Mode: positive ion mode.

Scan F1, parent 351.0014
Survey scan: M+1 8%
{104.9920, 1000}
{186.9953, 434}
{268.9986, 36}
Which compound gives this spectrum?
Probably not a sample metabolite as such: salt cluster ion, C8H12O8Na5+. Retention time: 7.5 min. CE 35.

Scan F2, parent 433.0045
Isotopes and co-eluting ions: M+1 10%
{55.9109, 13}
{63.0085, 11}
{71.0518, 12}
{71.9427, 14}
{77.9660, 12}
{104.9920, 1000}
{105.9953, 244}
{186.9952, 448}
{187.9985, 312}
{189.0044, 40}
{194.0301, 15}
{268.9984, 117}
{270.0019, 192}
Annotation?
Probably not a sample metabolite as such: salt cluster ion, C10H15O10Na6+. Retention time: 7.6 min. CE 35.

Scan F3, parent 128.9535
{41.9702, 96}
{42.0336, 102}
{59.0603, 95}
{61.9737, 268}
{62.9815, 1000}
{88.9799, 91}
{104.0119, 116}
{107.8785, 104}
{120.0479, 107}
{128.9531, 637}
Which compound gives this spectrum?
No confident match or formula. Retention time: 7.6 min. CE 35.

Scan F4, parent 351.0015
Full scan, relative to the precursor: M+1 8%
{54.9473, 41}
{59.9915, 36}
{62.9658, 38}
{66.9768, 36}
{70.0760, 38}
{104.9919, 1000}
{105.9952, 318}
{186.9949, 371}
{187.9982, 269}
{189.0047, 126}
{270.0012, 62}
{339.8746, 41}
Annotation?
Probably not a sample metabolite as such: salt cluster ion, C8H12O8Na5+. Retention time: 7.6 min. CE 35.

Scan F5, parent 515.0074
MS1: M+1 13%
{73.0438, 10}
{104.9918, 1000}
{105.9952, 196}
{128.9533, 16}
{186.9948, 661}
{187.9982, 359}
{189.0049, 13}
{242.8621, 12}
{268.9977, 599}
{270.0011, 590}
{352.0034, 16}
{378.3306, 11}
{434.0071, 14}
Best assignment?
Probably not a sample metabolite as such: salt cluster ion, C12H18O12Na7+. Retention time: 7.6 min. CE 35.

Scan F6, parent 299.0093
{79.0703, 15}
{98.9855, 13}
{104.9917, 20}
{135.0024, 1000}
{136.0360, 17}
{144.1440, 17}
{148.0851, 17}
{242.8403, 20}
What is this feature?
Formula candidates: C7H12N2O7PS+ (score 0.27, explains 67%). Retention time: 7.6 min. CE 35.

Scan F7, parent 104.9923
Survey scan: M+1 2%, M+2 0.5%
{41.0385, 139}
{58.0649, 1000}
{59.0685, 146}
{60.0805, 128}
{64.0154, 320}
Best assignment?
No confident match or formula. Retention time: 7.6 min. CE 35.

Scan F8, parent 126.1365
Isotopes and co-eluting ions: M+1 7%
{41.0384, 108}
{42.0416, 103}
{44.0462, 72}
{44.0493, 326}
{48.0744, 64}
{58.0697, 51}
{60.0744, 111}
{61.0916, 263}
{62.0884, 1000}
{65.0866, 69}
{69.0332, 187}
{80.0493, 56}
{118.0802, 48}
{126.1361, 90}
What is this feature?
Not annotated. Retention time: 7.6 min. CE 35.

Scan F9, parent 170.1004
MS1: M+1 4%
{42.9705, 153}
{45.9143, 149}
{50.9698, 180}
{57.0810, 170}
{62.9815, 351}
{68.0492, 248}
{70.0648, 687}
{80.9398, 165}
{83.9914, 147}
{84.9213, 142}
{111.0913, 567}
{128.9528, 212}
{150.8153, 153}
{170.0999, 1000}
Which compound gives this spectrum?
Small ions: 70.0648 C4H8N+, 68.0492 C4H6N+. Possible markers: 70.0648 (proline immonium). Retention time: 7.6 min. CE 35.

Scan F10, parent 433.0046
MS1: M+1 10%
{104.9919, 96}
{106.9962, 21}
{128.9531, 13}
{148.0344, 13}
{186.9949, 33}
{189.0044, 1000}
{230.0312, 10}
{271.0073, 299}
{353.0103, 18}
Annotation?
Probably not a sample metabolite as such: salt cluster ion, C10H15O10Na6+. A better scan would help confirm this. Retention time: 7.6 min. CE 35.

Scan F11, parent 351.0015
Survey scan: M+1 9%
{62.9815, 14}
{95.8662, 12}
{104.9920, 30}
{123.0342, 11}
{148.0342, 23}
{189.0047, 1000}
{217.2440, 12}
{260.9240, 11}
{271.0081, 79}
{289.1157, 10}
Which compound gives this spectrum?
Probably not a sample metabolite as such: salt cluster ion, C8H12O8Na5+. A better scan would help confirm this. Retention time: 7.6 min. CE 35.

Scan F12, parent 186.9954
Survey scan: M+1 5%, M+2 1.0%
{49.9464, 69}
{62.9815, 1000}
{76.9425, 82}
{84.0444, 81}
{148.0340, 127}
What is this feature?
Reads as inorganic or metal-containing ion. Retention time: 7.6 min. CE 35.

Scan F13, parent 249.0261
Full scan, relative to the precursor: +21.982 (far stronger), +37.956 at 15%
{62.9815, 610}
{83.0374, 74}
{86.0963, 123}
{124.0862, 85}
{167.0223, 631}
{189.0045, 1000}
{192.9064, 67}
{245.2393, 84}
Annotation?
Precursor loses C2H4O2 to 189.0045. Retention time: 7.6 min. CE 35.

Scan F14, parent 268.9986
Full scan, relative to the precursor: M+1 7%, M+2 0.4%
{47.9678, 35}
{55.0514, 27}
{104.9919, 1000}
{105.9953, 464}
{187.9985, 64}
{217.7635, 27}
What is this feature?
Probably not a sample metabolite as such: salt cluster ion, C6H9O6Na4+. Retention time: 7.6 min. CE 35.

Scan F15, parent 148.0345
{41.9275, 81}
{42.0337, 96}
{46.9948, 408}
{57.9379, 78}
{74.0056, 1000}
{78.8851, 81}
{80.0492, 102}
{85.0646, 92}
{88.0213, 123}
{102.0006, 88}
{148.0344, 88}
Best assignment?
Not annotated. Retention time: 7.6 min. CE 35.

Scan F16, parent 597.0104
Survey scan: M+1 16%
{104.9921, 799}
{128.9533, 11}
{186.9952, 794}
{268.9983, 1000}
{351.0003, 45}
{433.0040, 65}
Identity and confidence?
Probably not a sample metabolite as such: salt cluster ion, C14H21O14Na8+. Retention time: 7.6 min. CE 35.

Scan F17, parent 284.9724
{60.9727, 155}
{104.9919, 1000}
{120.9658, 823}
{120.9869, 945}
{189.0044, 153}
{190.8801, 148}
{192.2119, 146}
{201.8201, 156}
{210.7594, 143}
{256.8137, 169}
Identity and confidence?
Probably not a sample metabolite as such: salt cluster ion, C4H9O8PNa3+. Retention time: 7.6 min. CE 35.

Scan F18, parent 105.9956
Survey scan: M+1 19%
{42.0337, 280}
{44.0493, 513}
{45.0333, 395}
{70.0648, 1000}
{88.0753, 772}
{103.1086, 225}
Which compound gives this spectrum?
Small ions: 42.0337 C2H4N+. Retention time: 7.6 min. CE 35.

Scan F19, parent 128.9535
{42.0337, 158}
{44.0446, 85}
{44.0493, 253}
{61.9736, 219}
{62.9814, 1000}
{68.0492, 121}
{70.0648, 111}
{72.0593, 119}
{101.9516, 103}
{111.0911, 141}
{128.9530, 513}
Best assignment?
Not annotated. Retention time: 7.6 min. CE 35.

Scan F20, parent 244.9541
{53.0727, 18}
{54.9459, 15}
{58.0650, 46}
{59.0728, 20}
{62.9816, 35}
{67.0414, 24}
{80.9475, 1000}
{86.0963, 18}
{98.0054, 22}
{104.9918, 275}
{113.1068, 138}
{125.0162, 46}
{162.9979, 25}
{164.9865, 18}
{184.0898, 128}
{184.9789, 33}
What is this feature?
Probably not a sample metabolite as such: salt cluster ion, C4H6O4ClNa4+. Retention time: 7.6 min. CE 35.

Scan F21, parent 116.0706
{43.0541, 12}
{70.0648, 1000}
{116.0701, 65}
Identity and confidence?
[M+H]+ of C5H9NO2; a weak lead is Proline, O=C(O)C1CCCN1 or something close to it. Likely class: Carboxylic acids and derivatives. Retention time: 7.6 min. CE 35.
Peak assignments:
  70.0648 C4H8N+ loss of CH2O2
  116.0701 precursor
Possible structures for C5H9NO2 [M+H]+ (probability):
  Proline, O=C(O)C1CCCN1, p=44%
  something else, p=56%

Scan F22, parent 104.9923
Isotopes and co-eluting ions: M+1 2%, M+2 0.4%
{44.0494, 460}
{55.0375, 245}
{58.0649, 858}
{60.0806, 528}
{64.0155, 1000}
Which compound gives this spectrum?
No confident match or formula. Retention time: 7.6 min. CE 35.

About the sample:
Source: Homo sapiens
MS platform: Thermo Orbitrap Fusion Lumos Tribrid
Clinical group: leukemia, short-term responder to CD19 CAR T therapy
Time: day 28 after CAR T infusion
Method: HILIC positive
Treatment: CD19 CAR T cell therapy
Material: bone marrow serum
Run details: sample source: Bone marrow serum
Title: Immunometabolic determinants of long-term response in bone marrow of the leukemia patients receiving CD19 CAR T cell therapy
